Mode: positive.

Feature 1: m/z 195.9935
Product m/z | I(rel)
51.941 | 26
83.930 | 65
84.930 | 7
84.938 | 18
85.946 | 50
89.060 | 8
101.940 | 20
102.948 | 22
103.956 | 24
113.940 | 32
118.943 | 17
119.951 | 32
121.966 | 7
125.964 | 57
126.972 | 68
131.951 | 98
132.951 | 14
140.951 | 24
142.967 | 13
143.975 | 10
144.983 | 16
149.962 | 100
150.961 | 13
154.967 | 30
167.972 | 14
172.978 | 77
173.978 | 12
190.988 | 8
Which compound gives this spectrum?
Likely inorganic or metal-containing ion. It comes off at 495 s.

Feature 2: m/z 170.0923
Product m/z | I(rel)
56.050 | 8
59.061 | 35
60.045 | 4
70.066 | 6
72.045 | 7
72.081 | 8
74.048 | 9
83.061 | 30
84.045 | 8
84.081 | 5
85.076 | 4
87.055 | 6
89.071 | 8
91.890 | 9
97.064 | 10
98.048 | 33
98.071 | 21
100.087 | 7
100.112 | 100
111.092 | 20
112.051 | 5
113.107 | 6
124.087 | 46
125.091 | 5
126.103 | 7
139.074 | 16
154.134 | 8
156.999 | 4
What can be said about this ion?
Mass differences fit CH2O2 to 124.087. C7H12N3O2+; most likely C7H11N3O2 as [M+H]+. No structure assigned. It comes off at 483 s.

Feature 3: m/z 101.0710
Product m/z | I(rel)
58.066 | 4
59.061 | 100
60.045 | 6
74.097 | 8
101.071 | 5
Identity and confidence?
Mass differences fit C2H2O to 59.061. C4H9N2O+; most likely C4H8N2O as [M+H]+. No structure assigned. Class: Carboxylic acids and derivatives. It comes off at 486 s.
Possible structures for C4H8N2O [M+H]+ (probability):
- 0.20 N-(1-aminoethylidene)acetamide, CC(=O)N=C(C)N
- 0.05 N-(methyliminomethyl)acetamide, CN=CNC(C)=O
- 0.75 something else

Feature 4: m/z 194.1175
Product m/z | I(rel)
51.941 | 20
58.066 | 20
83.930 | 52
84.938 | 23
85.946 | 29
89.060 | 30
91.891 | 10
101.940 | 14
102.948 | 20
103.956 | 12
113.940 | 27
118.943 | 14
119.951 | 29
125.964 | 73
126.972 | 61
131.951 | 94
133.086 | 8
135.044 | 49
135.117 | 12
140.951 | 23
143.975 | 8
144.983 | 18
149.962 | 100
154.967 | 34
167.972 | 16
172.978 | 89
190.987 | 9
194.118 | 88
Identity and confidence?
Likely inorganic or metal-containing ion. It comes off at 494 s.

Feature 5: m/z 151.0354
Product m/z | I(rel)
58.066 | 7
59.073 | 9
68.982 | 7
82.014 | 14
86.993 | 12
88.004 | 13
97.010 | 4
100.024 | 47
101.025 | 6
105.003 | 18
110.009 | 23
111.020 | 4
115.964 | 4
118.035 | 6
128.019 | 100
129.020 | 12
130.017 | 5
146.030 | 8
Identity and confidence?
Likely magnesium adduct ion: MgC5H7N2O2+. It comes off at 495 s.

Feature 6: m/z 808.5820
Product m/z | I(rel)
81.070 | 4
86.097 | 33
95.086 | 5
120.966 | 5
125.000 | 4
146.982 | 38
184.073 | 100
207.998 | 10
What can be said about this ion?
Best ion formula, uncertain: C44H84NNaO8P+. It comes off at 490 s.

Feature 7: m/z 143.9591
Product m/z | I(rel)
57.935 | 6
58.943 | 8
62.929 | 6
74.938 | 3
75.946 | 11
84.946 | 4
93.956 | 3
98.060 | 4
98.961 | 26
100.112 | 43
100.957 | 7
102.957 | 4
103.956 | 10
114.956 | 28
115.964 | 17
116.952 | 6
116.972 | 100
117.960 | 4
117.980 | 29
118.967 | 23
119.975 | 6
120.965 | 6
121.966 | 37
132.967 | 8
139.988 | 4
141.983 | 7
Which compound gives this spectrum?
Likely inorganic or metal-containing ion. It comes off at 495 s.

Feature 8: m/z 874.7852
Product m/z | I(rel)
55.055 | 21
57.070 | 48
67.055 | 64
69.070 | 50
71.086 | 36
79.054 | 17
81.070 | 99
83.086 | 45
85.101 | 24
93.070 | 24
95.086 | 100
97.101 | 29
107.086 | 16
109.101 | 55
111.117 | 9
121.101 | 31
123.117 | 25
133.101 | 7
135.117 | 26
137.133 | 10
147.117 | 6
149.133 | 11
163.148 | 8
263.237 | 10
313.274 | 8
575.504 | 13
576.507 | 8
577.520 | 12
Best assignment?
Best ion formula, uncertain: C55H104NO6+. It comes off at 488 s.

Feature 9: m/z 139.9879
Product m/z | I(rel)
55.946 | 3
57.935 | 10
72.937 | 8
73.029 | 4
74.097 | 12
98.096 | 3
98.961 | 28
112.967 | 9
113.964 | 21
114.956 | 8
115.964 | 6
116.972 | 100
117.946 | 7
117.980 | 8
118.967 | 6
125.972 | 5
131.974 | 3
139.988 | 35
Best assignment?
Likely inorganic or metal-containing ion. It comes off at 493 s.

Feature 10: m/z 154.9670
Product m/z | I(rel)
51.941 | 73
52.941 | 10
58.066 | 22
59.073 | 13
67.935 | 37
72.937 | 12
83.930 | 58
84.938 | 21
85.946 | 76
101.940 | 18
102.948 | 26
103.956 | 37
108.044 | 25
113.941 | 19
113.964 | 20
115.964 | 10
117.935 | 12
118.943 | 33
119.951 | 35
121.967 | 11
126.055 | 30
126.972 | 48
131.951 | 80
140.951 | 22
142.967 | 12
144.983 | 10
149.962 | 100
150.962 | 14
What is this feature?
Likely inorganic or metal-containing ion. It comes off at 495 s.

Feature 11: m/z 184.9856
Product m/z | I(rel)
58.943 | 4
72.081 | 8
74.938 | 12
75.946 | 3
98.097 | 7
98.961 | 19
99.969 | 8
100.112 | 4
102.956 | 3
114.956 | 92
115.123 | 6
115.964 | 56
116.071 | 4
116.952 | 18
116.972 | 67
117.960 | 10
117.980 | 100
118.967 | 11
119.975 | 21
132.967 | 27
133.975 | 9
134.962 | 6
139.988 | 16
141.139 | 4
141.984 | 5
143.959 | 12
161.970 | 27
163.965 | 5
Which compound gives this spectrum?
Likely inorganic or metal-containing ion. A better scan would help confirm this. It comes off at 492 s.

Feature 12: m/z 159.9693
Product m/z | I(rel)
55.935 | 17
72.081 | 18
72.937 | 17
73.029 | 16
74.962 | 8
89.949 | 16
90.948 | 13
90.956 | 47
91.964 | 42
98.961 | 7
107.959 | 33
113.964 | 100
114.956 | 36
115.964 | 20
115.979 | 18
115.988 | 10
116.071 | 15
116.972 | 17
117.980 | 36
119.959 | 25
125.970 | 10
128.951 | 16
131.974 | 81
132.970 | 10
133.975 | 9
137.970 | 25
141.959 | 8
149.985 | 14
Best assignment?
Likely inorganic or metal-containing ion. It comes off at 496 s.

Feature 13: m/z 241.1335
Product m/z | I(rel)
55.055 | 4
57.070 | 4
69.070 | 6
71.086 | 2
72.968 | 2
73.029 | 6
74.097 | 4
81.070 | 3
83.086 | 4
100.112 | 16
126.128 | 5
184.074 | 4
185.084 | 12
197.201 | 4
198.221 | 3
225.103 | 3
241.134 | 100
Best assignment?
Best ion formula, uncertain: C15H17N2O+. A better scan would help confirm this. It comes off at 487 s.

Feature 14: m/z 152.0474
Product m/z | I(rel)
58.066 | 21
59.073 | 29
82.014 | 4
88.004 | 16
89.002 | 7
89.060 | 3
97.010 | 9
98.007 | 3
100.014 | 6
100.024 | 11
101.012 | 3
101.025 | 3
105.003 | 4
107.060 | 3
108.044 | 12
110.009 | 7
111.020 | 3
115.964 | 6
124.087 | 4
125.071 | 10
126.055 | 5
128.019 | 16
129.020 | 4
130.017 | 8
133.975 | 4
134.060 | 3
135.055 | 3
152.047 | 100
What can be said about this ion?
Low-mass fragments fit 108.044 C6H6NO+, 89.060 C4H9O2+, 58.066 C3H8N+. No formula scored well. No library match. It comes off at 493 s.

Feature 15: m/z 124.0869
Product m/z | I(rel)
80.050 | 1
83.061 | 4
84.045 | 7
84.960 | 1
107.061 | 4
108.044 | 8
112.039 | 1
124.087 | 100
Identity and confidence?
Mass differences fit NH3 to 107.061. Ion formula C6H10N3+; adduct and structure open. It comes off at 491 s.

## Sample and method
Organism or sample type: Homo sapiens
Acquired on: Q Exactive
Material: human milk
Repository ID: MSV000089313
